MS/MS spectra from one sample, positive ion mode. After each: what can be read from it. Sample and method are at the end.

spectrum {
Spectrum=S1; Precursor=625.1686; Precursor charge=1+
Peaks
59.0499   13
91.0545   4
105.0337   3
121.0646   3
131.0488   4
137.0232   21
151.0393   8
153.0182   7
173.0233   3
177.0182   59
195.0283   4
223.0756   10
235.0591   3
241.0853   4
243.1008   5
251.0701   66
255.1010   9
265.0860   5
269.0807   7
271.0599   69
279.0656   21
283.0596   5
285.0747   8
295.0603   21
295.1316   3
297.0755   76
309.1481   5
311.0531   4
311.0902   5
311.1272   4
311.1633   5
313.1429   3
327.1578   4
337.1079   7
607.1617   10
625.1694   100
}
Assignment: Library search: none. Tentative formulas, best first: C35H29O11+ 0.47; C23H33N2O18+ 0.15. Small ions: 91.0545 C7H7+, 59.0499 C3H7O+. tR 457 s.

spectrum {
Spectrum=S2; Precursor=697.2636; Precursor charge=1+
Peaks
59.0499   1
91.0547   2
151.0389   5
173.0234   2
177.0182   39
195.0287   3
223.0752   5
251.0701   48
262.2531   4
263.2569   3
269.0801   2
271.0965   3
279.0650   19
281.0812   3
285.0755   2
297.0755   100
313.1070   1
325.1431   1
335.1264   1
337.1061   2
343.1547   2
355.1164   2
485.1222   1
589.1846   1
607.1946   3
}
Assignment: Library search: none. Tentative formulas, best first: C40H41O11+ 0.28. tR 471 s.

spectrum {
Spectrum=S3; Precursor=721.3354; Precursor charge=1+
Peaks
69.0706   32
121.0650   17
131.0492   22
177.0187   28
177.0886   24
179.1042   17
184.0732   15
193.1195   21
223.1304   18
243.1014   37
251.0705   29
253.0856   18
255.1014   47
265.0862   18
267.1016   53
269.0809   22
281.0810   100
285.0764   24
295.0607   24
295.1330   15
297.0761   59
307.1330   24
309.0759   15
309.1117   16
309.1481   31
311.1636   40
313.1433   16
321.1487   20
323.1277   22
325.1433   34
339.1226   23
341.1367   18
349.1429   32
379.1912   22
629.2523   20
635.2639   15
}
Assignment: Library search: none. Tentative formulas, best first: C44H49O9+ 0.55; C42H50NaO9+ 0.27. The first would be C44H48O9 as [M+H]+. Assuming C44H49O9+: fragment formulas: 635.2639 C39H39O8+, 379.1912 C24H27O4+, 349.1429 C22H21O4+, 341.1367 C20H21O5+, 339.1226 C20H19O5+, 325.1433 C20H21O4+, 323.1277 C20H19O4+, 321.1487 C21H21O3+, 313.1433 C19H21O4+, 311.1636 C20H23O3+, 309.1481 C20H21O3+, 309.1117 C19H17O4+, 309.0759 C18H13O5+, 307.1330 C20H19O3+, 297.0761 C17H13O5+, 295.1330 C19H19O3+, 295.0607 C17H11O5+, 285.0764 C16H13O5+, 281.0810 C17H13O4+, 269.0809 C16H13O4+, 267.1016 C17H15O3+, 265.0862 C17H13O3+, 255.1014 C16H15O3+, 253.0856 C16H13O3+, 251.0705 C16H11O3+, 243.1014 C15H15O3+, 177.0187 C9H5O4+, 131.0492 C9H7O+, 121.0650 C8H9O+, 69.0706 C5H9+. tR 479 s.

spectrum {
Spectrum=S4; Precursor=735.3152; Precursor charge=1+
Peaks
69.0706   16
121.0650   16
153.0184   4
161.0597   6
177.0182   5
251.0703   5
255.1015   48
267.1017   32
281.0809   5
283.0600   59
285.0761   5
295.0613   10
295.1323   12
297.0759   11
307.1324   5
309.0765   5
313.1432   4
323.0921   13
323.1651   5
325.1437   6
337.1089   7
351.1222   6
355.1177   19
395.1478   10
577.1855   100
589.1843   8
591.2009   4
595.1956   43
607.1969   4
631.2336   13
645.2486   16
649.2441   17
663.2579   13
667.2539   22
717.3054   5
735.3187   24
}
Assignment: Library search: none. Tentative formulas, best first: C44H47O10+ 0.46. Precursor loses C5H8 to 667.2539. Small ions: 69.0706 C5H9+. tR 461 s.

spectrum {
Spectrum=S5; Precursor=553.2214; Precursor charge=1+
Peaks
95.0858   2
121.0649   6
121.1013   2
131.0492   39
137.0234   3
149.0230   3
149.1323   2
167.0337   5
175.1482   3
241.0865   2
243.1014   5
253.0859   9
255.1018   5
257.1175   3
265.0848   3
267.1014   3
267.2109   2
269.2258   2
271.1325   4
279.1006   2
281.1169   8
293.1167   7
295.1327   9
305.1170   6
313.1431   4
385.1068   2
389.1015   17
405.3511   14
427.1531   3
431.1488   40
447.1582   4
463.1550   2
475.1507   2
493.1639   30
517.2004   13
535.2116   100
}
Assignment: Best ion formula, uncertain: C34H33O7+. tR 456 s.
Peak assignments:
  535.2116: C34H31O6+
  517.2004: C34H29O5+
  493.1639: C31H25O6+
  431.1488: C26H23O6+
  389.1015: C23H17O6+
  305.1170: C20H17O3+
  295.1327: C19H19O3+
  293.1167: C19H17O3+
  281.1169: C18H17O3+
  271.1325: C17H19O3+
  255.1018: C16H15O3+
  253.0859: C16H13O3+
  243.1014: C15H15O3+
  167.0337: C8H7O4+
  131.0492: C9H7O+
  121.0649: C8H9O+

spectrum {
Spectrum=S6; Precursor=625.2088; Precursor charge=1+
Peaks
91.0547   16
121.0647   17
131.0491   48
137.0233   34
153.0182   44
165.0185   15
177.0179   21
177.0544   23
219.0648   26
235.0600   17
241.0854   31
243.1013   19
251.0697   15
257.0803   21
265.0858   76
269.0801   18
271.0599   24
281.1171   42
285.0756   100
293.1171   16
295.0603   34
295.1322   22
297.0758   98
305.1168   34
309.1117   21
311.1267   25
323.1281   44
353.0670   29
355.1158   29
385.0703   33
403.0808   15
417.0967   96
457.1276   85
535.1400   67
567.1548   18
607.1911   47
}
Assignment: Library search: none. Tentative formulas, best first: C24H37N2O17+ 0.19; C36H33O10+ 0.09. Small ions: 91.0547 C7H7+. tR 447 s.

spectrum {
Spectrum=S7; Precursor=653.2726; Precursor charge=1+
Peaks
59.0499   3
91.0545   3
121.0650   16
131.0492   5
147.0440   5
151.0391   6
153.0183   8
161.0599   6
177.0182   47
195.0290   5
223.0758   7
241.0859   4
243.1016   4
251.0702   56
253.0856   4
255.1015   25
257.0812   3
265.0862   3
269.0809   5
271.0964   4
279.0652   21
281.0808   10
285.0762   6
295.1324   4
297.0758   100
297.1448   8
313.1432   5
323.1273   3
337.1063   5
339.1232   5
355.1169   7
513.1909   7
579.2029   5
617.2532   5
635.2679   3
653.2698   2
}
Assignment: Best ion formula, uncertain: C39H41O9+. tR 462 s.
Peak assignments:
  653.2698: C39H41O9+ (precursor)
  617.2532: C39H37O7+
  579.2029: C35H31O8+
  513.1909: C31H29O7+
  355.1169: C20H19O6+
  339.1232: C20H19O5+
  337.1063: C20H17O5+
  313.1432: C19H21O4+
  297.0758: C17H13O5+
  295.1324: C19H19O3+
  285.0762: C16H13O5+
  281.0808: C17H13O4+
  279.0652: C17H11O4+
  269.0809: C16H13O4+
  255.1015: C16H15O3+
  251.0702: C16H11O3+
  223.0758: C15H11O2+
  195.0290: C9H7O5+
  177.0182: C9H5O4+
  161.0599: C10H9O2+
  153.0183: C7H5O4+
  151.0391: C8H7O3+
  147.0440: C9H7O2+
  131.0492: C9H7O+
  121.0650: C8H9O+

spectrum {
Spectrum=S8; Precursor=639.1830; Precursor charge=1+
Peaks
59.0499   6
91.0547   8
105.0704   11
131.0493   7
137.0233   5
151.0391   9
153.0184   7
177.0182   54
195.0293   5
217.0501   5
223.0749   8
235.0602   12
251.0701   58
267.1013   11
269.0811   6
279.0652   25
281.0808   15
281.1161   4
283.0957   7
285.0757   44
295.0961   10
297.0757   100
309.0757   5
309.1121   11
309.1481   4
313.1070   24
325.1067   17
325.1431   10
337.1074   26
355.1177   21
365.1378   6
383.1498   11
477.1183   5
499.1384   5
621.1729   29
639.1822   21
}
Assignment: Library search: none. Tentative formulas, best first: C36H31O11+ 0.44; C34H32NaO11+ 0.22; C43H27O6+ 0.12. Precursor loses H2O to 621.1729. Small ions: 105.0704 C8H9+, 91.0547 C7H7+, 59.0499 C3H7O+. tR 465 s.

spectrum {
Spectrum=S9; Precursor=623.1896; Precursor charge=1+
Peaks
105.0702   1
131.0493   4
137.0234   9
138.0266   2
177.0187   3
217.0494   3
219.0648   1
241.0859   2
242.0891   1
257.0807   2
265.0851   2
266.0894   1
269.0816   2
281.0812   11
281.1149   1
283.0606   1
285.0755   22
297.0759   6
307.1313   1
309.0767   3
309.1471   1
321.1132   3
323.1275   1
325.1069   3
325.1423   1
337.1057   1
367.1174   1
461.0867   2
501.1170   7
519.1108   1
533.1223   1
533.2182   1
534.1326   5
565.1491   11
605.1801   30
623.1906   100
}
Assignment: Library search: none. Tentative formulas, best first: C36H31O10+ 0.60; C34H32NaO10+ 0.19; C24H35N2O17+ 0.11. The first would be C36H30O10 as [M+H]+. Assuming C36H31O10+: peaks explained: 605.1801 C36H29O9+, 565.1491 C33H25O9+, 519.1108 C31H19O8+, 501.1170 C28H21O9+, 461.0867 C25H17O9+, 367.1174 C21H19O6+, 337.1057 C20H17O5+, 325.1423 C20H21O4+, 325.1069 C19H17O5+, 323.1275 C20H19O4+, 321.1132 C20H17O4+, 309.1471 C20H21O3+, 309.0767 C18H13O5+, 307.1313 C20H19O3+, 297.0759 C17H13O5+, 285.0755 C16H13O5+, 281.0812 C17H13O4+, 269.0816 C16H13O4+, 265.0851 C17H13O3+, 257.0807 C15H13O4+, 241.0859 C15H13O3+, 217.0494 C12H9O4+, 177.0187 C9H5O4+, 137.0234 C7H5O3+, 131.0493 C9H7O+. Precursor loses H2O to 605.1801. tR 466 s.

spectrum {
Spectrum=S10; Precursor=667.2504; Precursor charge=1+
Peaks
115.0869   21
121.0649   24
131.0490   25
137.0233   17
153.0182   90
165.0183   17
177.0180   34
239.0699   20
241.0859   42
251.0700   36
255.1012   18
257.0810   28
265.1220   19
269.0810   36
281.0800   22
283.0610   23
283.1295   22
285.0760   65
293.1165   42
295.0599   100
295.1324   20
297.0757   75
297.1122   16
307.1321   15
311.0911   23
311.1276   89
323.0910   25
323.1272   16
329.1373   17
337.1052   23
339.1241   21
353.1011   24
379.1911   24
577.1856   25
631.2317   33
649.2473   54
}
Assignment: Best ion formula, uncertain: C39H39O10+. tR 450 s.
Peak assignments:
  649.2473: C39H37O9+
  631.2317: C39H35O8+
  577.1856: C35H29O8+
  379.1911: C24H27O4+
  353.1011: C20H17O6+
  339.1241: C20H19O5+
  337.1052: C20H17O5+
  329.1373: C19H21O5+
  323.1272: C20H19O4+
  323.0910: C19H15O5+
  311.1276: C19H19O4+
  311.0911: C18H15O5+
  307.1321: C20H19O3+
  297.1122: C18H17O4+
  297.0757: C17H13O5+
  295.1324: C19H19O3+
  295.0599: C17H11O5+
  293.1165: C19H17O3+
  285.0760: C16H13O5+
  283.0610: C16H11O5+
  281.0800: C17H13O4+
  269.0810: C16H13O4+
  265.1220: C18H17O2+
  257.0810: C15H13O4+
  255.1012: C16H15O3+
  251.0700: C16H11O3+
  241.0859: C15H13O3+
  239.0699: C15H11O3+
  177.0180: C9H5O4+
  165.0183: C8H5O4+
  153.0182: C7H5O4+
  137.0233: C7H5O3+
  131.0490: C9H7O+
  121.0649: C8H9O+

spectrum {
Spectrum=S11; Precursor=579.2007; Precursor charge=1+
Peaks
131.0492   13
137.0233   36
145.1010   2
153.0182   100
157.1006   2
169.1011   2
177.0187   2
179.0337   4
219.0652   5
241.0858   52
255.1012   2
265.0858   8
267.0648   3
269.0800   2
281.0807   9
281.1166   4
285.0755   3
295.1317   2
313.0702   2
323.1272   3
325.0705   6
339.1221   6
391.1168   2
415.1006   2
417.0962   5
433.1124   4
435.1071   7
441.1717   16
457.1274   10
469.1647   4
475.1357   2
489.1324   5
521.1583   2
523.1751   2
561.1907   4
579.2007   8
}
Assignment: Likely formula C35H30O8 ([M+H]+, ion C35H31O8+). A better scan would help confirm this. tR 462 s.
Peak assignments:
  579.2007: C35H31O8+ (precursor)
  561.1907: C35H29O7+
  489.1324: C31H21O6+
  469.1647: C29H25O6+
  457.1274: C27H21O7+
  441.1717: C28H25O5+
  435.1071: C24H19O8+
  417.0962: C24H17O7+
  339.1221: C20H19O5+
  325.0705: C18H13O6+
  281.0807: C17H13O4+
  265.0858: C17H13O3+
  241.0858: C15H13O3+
  219.0652: C12H11O4+
  179.0337: C9H7O4+
  153.0182: C7H5O4+
  137.0233: C7H5O3+
  131.0492: C9H7O+

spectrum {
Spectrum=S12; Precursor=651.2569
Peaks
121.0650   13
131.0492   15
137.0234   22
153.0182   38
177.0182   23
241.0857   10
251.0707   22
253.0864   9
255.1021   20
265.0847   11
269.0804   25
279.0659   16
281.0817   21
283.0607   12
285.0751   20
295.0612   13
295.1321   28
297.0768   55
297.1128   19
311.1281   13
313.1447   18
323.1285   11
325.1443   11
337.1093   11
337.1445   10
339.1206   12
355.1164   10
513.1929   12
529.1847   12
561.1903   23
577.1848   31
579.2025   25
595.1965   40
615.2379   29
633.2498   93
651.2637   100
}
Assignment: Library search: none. Tentative formulas, best first: C39H39O9+ 0.50; C37H40NaO9+ 0.09. The first would be C39H38O9 as [M+H]+. Assuming C39H39O9+: peaks explained: 633.2498 C39H37O8+, 615.2379 C39H35O7+, 595.1965 C35H31O9+, 579.2025 C35H31O8+, 577.1848 C35H29O8+, 561.1903 C35H29O7+, 529.1847 C31H29O8+, 513.1929 C31H29O7+, 355.1164 C20H19O6+, 339.1206 C20H19O5+, 337.1445 C21H21O4+, 337.1093 C20H17O5+, 325.1443 C20H21O4+, 323.1285 C20H19O4+, 313.1447 C19H21O4+, 311.1281 C19H19O4+, 297.1128 C18H17O4+, 297.0768 C17H13O5+, 295.1321 C19H19O3+, 295.0612 C17H11O5+, 285.0751 C16H13O5+, 283.0607 C16H11O5+, 281.0817 C17H13O4+, 279.0659 C17H11O4+, 269.0804 C16H13O4+, 265.0847 C17H13O3+, 255.1021 C16H15O3+, 253.0864 C16H13O3+, 251.0707 C16H11O3+, 241.0857 C15H13O3+, 177.0182 C9H5O4+, 153.0182 C7H5O4+, 137.0234 C7H5O3+, 131.0492 C9H7O+, 121.0650 C8H9O+. Precursor loses 2 H2O to 615.2379, C4H8 to 595.1965. tR 454 s.

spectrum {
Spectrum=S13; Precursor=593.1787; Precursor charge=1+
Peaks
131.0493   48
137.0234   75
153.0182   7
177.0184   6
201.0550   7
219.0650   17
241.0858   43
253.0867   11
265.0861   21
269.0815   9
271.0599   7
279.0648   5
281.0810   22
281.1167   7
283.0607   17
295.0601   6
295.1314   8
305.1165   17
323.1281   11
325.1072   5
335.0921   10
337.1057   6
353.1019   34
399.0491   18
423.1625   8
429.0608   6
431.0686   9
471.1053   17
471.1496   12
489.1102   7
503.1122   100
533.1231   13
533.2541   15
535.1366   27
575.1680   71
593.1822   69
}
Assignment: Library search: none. Tentative formulas, best first: C35H29O9+ 0.47; C28H34O12P+ 0.33; C33H30NaO9+ 0.17. Precursor loses H2O to 575.1680. tR 459 s.

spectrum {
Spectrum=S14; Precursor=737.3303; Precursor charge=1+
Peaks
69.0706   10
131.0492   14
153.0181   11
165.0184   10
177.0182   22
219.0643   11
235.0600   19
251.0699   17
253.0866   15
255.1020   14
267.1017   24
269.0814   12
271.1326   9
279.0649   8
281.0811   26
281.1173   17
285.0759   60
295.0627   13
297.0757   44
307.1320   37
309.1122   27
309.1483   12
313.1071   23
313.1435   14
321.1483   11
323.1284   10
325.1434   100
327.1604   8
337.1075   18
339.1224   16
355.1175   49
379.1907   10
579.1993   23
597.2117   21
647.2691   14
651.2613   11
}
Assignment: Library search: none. Tentative formulas, best first: C44H49O10+ 0.11. Small ions: 69.0706 C5H9+. tR 458 s.

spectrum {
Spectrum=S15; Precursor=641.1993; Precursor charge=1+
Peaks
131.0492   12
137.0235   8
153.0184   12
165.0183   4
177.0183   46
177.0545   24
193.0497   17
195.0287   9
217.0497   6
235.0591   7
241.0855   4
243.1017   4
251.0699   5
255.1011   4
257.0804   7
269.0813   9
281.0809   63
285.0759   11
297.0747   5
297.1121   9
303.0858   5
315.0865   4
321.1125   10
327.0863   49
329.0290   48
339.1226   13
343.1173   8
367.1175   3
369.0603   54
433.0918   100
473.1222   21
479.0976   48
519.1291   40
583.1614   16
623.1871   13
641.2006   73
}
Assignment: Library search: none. Tentative formulas, best first: C36H33O11+ 0.52; C34H34NaO11+ 0.23; C30H38ClO13+ 0.11. The first would be C36H32O11 as [M+H]+. Assuming C36H33O11+: fragments: 583.1614 C33H27O10+, 519.1291 C28H23O10+, 479.0976 C25H19O10+, 473.1222 C27H21O8+, 433.0918 C24H17O8+, 369.0603 C19H13O8+, 343.1173 C19H19O6+, 339.1226 C20H19O5+, 329.0290 C16H9O8+, 327.0863 C18H15O6+, 321.1125 C20H17O4+, 315.0865 C17H15O6+, 303.0858 C16H15O6+, 297.1121 C18H17O4+, 297.0747 C17H13O5+, 285.0759 C16H13O5+, 281.0809 C17H13O4+, 269.0813 C16H13O4+, 257.0804 C15H13O4+, 251.0699 C16H11O3+, 243.1017 C15H15O3+, 241.0855 C15H13O3+, 235.0591 C12H11O5+, 217.0497 C12H9O4+, 195.0287 C9H7O5+, 193.0497 C10H9O4+, 177.0545 C10H9O3+, 177.0183 C9H5O4+, 165.0183 C8H5O4+, 153.0184 C7H5O4+, 137.0235 C7H5O3+, 131.0492 C9H7O+. Precursor loses H2O to 623.1871. tR 449 s.

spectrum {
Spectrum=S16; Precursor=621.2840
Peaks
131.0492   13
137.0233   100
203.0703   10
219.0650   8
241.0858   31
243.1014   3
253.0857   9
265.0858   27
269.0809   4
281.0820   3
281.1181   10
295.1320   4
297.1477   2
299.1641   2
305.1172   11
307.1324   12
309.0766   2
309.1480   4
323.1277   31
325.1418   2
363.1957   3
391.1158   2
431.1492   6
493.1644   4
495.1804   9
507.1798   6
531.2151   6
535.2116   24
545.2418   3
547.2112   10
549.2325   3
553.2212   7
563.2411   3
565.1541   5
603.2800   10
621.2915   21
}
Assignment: Likely formula C30H46O12 ([M+Na]+, ion C30H46NaO12+). A better scan would help confirm this. tR 466 s.
Peak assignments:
  621.2915: C30H46NaO12+ (precursor)
  603.2800: C30H44NaO11+
  535.2116: C25H36NaO11+
  323.1277: C20H19O4+
  305.1172: C20H17O3+
  281.1181: C18H17O3+
  265.0858: C17H13O3+
  253.0857: C16H13O3+
  241.0858: C15H13O3+
  219.0650: C12H11O4+
  203.0703: C12H11O3+
  137.0233: C7H5O3+
  131.0492: C9H7O+

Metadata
Sample origin: Glycyrrhiza lepidota
Instrument: Orbitrap Fusion
Sample: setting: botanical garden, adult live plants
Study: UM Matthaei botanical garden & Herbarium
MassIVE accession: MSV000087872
